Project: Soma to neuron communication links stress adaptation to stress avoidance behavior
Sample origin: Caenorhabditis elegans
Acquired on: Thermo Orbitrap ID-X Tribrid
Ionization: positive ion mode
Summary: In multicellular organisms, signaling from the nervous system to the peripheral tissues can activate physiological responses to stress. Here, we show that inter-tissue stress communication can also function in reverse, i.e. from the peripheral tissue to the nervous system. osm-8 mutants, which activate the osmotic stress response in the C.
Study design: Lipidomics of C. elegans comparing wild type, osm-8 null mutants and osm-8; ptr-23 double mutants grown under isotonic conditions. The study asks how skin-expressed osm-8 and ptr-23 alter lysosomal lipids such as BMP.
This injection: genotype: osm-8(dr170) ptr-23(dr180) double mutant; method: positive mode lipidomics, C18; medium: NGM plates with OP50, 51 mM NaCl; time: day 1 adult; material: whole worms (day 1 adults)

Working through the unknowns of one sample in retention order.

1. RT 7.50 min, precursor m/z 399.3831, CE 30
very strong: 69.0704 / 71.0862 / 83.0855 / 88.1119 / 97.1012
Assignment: Likely formula C25H50O3 ([M+H]+, ion C25H51O3+).
Fragment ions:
69.0704: C5H9+
71.0862: C5H11+
83.0855: C6H11+
97.1012: C7H13+

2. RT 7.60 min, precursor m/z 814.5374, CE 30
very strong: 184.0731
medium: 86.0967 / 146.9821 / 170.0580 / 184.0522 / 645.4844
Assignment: Tentative composition C47H77NO8P+.
Fragment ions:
86.0967: C5H12N+
170.0580: C4H13NO4P+
184.0731: C5H15NO4P+
645.4844: C36H70O7P+ (C11H7NO lost)

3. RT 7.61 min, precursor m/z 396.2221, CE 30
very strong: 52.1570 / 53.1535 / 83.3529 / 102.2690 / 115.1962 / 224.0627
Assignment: Tentative composition C17H34NO9+. Another ion of the same compound would help confirm this. Much of the strong signal is not assigned to this ion.

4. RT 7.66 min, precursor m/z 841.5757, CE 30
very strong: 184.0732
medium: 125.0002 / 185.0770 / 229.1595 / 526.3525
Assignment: Tentative composition C46H83NO10P+. The selected precursor is its M+1 isotope peak. The spectrum may be mixed.

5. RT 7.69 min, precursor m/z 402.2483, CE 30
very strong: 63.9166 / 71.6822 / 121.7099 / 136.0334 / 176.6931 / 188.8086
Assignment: Tentative composition C20H36NO7+. Another ion of the same compound would help confirm this. Much of the strong signal is not assigned to this ion.

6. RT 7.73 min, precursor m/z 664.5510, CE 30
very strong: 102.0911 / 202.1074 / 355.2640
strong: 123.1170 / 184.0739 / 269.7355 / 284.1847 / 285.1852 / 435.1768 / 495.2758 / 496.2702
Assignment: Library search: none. No formula scored well. Low-mass fragments fit 123.1170 C9H15+, 102.0911 C5H12NO+. The spectrum may be mixed.

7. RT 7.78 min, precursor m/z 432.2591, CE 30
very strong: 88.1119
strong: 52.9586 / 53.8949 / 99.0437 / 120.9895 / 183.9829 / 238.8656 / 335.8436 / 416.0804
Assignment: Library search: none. No formula scored well. Low-mass fragments fit 99.0437 C5H7O2+, 88.1119 C5H14N+. The spectrum may be mixed.

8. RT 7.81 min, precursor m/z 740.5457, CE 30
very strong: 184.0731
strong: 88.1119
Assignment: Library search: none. Formula candidates: C45H74NO7+, score 0.61. If right, neutral C45H73NO7, [M+H]+. Low-mass fragments fit 88.1119 C5H14N+. The spectrum may be mixed.

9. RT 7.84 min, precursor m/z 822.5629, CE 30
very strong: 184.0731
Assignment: Tentative composition C44H82NNaO9P+. Likely class: Glycerophospholipids. Another ion of the same compound would help confirm this.

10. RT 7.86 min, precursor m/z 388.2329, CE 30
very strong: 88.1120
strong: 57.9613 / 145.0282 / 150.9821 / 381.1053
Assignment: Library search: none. No formula scored well. Low-mass fragments fit 88.1120 C5H14N+. The spectrum may be mixed.

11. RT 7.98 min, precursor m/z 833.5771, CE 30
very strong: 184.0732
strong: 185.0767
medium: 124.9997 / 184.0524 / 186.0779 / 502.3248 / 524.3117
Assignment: Tentative composition C47H82N2O8P+. Another ion of the same compound would help confirm this.
Fragment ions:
124.9997: C2H6O4P+
184.0732: C5H15NO4P+
524.3117: C28H47NO6P+

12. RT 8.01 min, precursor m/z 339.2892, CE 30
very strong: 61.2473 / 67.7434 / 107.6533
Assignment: Tentative composition C21H39O3+. Possibly formed in the source. Much of the strong signal is not assigned to this ion. The spectrum may be mixed.

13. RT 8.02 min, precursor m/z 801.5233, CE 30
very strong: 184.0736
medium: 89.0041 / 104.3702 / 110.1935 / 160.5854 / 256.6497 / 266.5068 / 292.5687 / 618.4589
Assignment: Likely the lipid PC 38:9 (C46H74NO8P, [M+H]+). The selected precursor is its M+1 isotope peak.

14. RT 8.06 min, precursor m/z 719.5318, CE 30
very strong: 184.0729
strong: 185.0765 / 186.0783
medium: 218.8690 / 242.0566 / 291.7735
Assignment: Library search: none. Formula candidates: C38H76N2O8P+, score 0.12.

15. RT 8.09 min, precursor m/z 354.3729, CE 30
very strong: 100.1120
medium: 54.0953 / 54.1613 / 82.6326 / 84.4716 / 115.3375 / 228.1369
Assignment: Tentative composition C23H48NO+. This scan alone may not settle the call.
Fragment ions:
100.1120: C6H14N+

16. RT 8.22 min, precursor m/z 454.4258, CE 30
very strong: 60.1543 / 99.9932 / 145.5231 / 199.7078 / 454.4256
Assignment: Tentative composition C28H56NO3+. Another ion of the same compound would help confirm this. Much of the strong signal is not assigned to this ion. The spectrum may be mixed.

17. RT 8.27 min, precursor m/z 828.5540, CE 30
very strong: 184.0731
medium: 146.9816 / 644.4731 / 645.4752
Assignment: Likely the lipid PC 40:9 (C48H78NO8P, [M+H]+).
Fragment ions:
184.0731: C5H15NO4P+
645.4752: C42H63NO4+•

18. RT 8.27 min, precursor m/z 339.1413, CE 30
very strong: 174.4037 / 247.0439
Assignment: Tentative composition C15H24NaO7+. Another ion of the same compound would help confirm this. Much of the strong signal is not assigned to this ion. The spectrum may be mixed.

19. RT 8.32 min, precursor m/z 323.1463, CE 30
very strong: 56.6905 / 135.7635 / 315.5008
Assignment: Tentative composition C15H24NaO6+. Another ion of the same compound would help confirm this. Much of the strong signal is not assigned to this ion. The spectrum may be mixed.

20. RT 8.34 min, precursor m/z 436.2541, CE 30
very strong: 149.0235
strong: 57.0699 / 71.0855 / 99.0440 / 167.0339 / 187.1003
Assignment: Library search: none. No formula scored well. Low-mass fragments fit 99.0440 C5H7O2+, 71.0855 C5H11+, 57.0699 C4H9+. The spectrum may be mixed.

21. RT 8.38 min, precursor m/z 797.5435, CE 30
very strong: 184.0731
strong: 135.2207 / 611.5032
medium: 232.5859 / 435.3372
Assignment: Tentative composition C43H78N2O9P+.
Fragment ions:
184.0731: C5H15NO4P+
611.5032: C40H67O4+ (C3H11N2O5P lost)

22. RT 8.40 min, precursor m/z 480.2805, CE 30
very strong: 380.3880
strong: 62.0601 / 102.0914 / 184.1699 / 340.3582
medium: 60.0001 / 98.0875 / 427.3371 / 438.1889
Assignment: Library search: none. No formula scored well. Low-mass fragments fit 102.0914 C5H12NO+, 62.0601 C2H8NO+. The spectrum may be mixed.
